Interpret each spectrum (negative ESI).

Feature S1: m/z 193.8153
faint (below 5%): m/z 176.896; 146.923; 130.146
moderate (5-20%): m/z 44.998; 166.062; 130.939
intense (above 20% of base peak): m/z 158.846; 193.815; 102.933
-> Likely inorganic or metal-containing ion. (p = 0.80). Retention 370 s. CE 30.

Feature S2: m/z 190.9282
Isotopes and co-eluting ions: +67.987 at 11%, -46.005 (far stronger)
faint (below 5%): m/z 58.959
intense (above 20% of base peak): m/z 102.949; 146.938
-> Likely inorganic or metal-containing ion. (p = 0.80). Retention 370 s. CE 30.

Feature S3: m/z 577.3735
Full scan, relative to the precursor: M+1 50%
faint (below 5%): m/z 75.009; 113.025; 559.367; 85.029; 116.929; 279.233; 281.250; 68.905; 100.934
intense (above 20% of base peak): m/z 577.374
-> Tentative composition C33H53O8-. This ion alone may not settle the call. (p = 0.53). Retention 368 s. CE 30.

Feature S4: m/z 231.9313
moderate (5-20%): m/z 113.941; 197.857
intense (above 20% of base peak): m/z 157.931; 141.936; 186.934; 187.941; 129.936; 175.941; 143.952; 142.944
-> Likely inorganic or metal-containing ion. (p = 0.80). Retention 371 s. CE 30.

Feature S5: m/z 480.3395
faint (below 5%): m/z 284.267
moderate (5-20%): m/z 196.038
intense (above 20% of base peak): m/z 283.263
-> The ion is C28H47O6-. What was isolated is the M+1 isotope of that ion. (p = 0.92) The spectrum may be mixed. Retention 372 s. CE 30.

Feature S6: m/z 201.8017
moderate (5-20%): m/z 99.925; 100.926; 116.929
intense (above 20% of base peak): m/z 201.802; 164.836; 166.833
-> Likely inorganic or metal-containing ion. (p = 0.80). Retention 371 s. CE 30.

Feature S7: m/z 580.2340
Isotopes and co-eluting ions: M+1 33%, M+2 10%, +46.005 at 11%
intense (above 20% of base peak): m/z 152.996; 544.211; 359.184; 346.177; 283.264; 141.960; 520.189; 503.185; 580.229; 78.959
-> Tentative formulas, best first: C25H43NO10PS- (89% of fragment height). Retention 376 s. CE 30.

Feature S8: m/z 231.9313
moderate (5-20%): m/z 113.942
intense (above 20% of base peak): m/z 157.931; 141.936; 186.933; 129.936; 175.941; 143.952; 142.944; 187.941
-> Likely inorganic or metal-containing ion. (p = 0.80). Retention 376 s. CE 30.

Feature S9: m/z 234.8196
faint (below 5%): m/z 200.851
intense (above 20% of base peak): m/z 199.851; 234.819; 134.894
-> Likely inorganic or metal-containing ion. (p = 0.80). Retention 368 s. CE 30.

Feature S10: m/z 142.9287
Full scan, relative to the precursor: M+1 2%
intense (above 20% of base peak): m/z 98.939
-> Likely inorganic or metal-containing ion. (p = 0.80). Retention 377 s. CE 30.

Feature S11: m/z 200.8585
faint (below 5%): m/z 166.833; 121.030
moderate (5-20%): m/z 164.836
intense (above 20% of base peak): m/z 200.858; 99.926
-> Likely inorganic or metal-containing ion. (p = 0.80). Retention 374 s. CE 30.

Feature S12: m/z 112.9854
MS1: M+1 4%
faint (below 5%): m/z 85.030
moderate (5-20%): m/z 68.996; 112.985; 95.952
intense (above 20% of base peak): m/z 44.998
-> The ion is C2F3O2-. Some main peaks are unassigned, so the spectrum may be mixed. Retention 372 s. CE 30.

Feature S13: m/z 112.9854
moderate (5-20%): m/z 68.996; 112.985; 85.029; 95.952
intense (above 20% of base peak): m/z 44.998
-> The ion is C2F3O2-. Some main peaks are unassigned, so the spectrum may be mixed. Retention 376 s. CE 30.

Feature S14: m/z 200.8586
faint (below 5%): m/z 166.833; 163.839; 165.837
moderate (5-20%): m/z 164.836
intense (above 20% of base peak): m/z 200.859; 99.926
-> Likely inorganic or metal-containing ion. (p = 0.80). Retention 370 s. CE 30.

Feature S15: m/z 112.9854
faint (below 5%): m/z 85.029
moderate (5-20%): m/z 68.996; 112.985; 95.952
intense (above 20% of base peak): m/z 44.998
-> The ion is C2F3O2-. Some main peaks are unassigned, so the spectrum may be mixed. Retention 368 s. CE 30.

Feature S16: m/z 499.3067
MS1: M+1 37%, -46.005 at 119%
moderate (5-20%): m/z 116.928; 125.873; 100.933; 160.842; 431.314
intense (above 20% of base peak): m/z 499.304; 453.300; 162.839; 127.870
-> Tentative composition C30H43O6-. This scan alone may not settle the call. Retention 368 s. CE 30.

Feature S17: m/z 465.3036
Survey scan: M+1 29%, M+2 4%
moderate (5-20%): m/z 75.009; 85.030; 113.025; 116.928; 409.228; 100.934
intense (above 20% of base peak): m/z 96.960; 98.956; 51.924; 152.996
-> Peaks explained: 113.025 C5H5O3-, 96.960 HO4S-, 85.030 C4H5O2-, 75.009 C2H3O3-. [M-H]- of C27H46O4S; probably cholesterol sulfate, CC(C)CCCC(C)C1CCC2C3CC=C4CC(OS(=O)(=O)O)CCC4(C)C3CCC12C or a near isomer. Likely class: Steroids and steroid derivatives. (p = 0.76). Retention 371 s. CE 30.
Chance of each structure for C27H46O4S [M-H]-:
cholesterol sulfate, CC(C)CCCC(C)C1CCC2C3CC=C4CC(OS(=O)(=O)O)CCC4(C)C3CCC12C, p=0.34
none of these, p=0.66

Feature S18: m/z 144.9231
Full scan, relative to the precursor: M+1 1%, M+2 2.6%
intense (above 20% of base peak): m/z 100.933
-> Likely inorganic or metal-containing ion. This scan alone may not settle the call. (p = 0.78). Retention 376 s. CE 30.

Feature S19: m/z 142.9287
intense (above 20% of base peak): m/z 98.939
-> Likely inorganic or metal-containing ion. This scan alone may not settle the call. (p = 0.78). Retention 373 s. CE 30.

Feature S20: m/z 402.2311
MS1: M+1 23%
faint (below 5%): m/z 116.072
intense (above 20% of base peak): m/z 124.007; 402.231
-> Tentative composition C20H36NO5S-. Likely class: Fatty Acyls. (p = 0.83). Retention 373 s. CE 30.

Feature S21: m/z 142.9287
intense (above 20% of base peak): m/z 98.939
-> Likely inorganic or metal-containing ion. This scan alone may not settle the call. (p = 0.78). Retention 369 s. CE 30.

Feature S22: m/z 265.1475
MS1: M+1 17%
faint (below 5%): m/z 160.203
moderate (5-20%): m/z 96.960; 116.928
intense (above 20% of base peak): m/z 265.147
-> Tentative composition C12H25O4S-. (p = 0.54). Retention 373 s. CE 30.
Chance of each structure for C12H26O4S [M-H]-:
Dodecyl sulfate, CCCCCCCCCCCCOS(=O)(=O)O, p=0.30
none of these, p=0.70

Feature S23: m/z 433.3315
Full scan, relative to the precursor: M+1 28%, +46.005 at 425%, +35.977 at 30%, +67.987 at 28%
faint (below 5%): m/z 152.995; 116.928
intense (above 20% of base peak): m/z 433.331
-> The ion is C27H45O4-. This scan alone may not settle the call. Retention 372 s. CE 30.

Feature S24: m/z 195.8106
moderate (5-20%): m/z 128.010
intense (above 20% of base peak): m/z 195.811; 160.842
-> Likely inorganic or metal-containing ion. This scan alone may not settle the call. (p = 0.78). Retention 376 s. CE 30.

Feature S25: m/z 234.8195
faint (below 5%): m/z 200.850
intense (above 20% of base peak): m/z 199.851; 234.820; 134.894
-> Likely inorganic or metal-containing ion. (p = 0.80). Retention 372 s. CE 30.

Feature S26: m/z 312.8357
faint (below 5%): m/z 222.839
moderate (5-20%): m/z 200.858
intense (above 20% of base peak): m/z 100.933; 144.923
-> Likely inorganic or metal-containing ion. (p = 0.80). Retention 373 s. CE 30.

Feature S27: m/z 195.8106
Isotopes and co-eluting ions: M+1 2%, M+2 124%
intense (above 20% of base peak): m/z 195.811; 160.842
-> Likely inorganic or metal-containing ion. This scan alone may not settle the call. (p = 0.78). Retention 372 s. CE 30.

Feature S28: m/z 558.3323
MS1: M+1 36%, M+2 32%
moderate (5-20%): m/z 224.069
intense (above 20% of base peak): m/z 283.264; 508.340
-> Probably LPC 18:0, C26H54NO7P, as [M+Cl]-. (p = 0.86). Retention 376 s. CE 30.

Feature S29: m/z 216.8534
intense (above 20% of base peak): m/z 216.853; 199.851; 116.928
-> Likely inorganic or metal-containing ion. (p = 0.80). Retention 371 s. CE 30.

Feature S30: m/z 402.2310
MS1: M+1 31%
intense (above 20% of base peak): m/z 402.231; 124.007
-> Tentative composition C20H36NO5S-. This scan alone may not settle the call. (p = 0.80). Retention 369 s. CE 30.

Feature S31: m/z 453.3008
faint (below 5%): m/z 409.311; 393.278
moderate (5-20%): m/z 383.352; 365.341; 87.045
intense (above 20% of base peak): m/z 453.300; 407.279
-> C29H41O4-; most likely C29H42O4 as [M-H]-. No structure assigned. The spectrum may be mixed. Retention 368 s. CE 30.

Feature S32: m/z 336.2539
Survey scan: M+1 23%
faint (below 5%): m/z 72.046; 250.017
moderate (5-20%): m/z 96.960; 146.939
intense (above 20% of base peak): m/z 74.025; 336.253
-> Probably FA 18:2 amide of glycine, C20H35NO3, as [M-H]-. (p = 0.81). Retention 373 s. CE 30.

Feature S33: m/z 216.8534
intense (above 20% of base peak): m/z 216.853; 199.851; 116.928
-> Likely inorganic or metal-containing ion. (p = 0.80). Retention 375 s. CE 30.

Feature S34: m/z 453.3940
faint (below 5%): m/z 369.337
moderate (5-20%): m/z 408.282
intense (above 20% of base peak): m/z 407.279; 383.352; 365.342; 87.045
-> The ion is C28H53O4-. Some main peaks are unassigned, so the spectrum may be mixed. The spectrum may be mixed. Retention 374 s. CE 30.

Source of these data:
Sample origin: Mus musculus
Mass spectrometer: Thermo Orbitrap Exploris 120
Dose: 0 mg/kg
Treatment: saline control (gavage)
Material: ileal contents
Extract: 80% methanol-water
Time: 8 weeks
Strain: C57BL/6J
Study: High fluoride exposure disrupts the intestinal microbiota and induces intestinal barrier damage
